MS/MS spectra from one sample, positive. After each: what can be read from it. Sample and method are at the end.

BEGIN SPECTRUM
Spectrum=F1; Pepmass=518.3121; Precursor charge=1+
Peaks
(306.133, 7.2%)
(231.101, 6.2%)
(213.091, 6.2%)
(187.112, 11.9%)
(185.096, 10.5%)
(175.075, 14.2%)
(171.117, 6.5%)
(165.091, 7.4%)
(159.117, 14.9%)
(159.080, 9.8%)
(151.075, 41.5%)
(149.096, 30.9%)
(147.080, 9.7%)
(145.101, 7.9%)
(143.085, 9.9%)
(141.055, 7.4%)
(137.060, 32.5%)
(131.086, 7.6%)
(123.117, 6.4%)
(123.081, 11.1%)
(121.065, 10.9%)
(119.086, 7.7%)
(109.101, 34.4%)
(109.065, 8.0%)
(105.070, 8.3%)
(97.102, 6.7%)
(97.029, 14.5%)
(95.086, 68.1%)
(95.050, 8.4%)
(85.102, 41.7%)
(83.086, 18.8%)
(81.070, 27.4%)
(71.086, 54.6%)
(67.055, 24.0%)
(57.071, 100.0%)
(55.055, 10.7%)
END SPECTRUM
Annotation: Low-mass fragments fit 171.117 C13H15+, 159.117 C12H15+, 149.096 C10H13O+, 145.101 C11H13+, 143.085 C11H11+, 131.086 C10H11+, 123.117 C9H15+, 123.081 C8H11O+, 121.065 C8H9O+, 119.086 C9H11+, 109.101 C8H13+, 109.065 C7H9O+, 105.070 C8H9+, 97.102 C7H13+, 97.029 C5H5O2+, 95.086 C7H11+, 95.050 C6H7O+, 85.102 C6H13+, 83.086 C6H11+, 81.070 C6H9+, 71.086 C5H11+, 67.055 C5H7+, 57.071 C4H9+, 55.055 C4H7+. RT = 7.2 min

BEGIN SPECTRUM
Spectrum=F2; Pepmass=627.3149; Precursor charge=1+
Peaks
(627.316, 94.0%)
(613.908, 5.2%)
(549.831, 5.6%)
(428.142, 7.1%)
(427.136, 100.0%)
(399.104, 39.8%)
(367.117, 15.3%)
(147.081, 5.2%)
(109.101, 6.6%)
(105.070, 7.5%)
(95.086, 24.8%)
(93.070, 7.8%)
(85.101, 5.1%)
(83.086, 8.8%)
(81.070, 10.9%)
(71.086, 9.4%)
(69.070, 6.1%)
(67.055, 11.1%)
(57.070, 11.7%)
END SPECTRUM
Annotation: Low-mass fragments fit 109.101 C8H13+, 105.070 C8H9+, 95.086 C7H11+, 93.070 C7H9+, 85.101 C6H13+, 83.086 C6H11+, 81.070 C6H9+, 71.086 C5H11+, 69.070 C5H9+, 67.055 C5H7+, 57.070 C4H9+. RT = 7.2 min

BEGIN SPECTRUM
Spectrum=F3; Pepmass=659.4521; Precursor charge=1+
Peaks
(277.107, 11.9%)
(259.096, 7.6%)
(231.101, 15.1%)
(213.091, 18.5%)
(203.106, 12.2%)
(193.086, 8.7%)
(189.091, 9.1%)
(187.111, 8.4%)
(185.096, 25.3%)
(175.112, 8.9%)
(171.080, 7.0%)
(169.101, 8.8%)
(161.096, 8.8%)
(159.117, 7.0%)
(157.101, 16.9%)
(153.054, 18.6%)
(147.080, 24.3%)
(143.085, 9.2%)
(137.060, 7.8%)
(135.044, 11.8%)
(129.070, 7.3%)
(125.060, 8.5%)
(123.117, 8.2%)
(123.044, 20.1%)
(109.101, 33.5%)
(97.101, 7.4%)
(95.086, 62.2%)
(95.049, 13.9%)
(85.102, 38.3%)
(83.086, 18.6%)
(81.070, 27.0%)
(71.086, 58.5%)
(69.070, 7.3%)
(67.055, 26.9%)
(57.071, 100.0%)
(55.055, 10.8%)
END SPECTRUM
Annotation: Low-mass fragments fit 169.101 C13H13+, 159.117 C12H15+, 157.101 C12H13+, 143.085 C11H11+, 129.070 C10H9+, 123.117 C9H15+, 123.044 C7H7O2+, 109.101 C8H13+, 97.101 C7H13+, 95.086 C7H11+, 95.049 C6H7O+, 85.102 C6H13+, 83.086 C6H11+, 81.070 C6H9+, 71.086 C5H11+, 69.070 C5H9+, 67.055 C5H7+, 57.071 C4H9+, 55.055 C4H7+. RT = 7.2 min

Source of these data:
Organism: Euphorbiaceae
MS platform: Q-Exactive Plus
Preparation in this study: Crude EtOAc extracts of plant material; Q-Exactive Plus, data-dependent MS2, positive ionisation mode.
This injection: setting: New Caledonia; method: Q-Exactive Plus, ddMS2, positive mode; material: plant crude extract; extract: ethyl acetate
Data set: New Caledonian Euphorbiaceae part1
MassIVE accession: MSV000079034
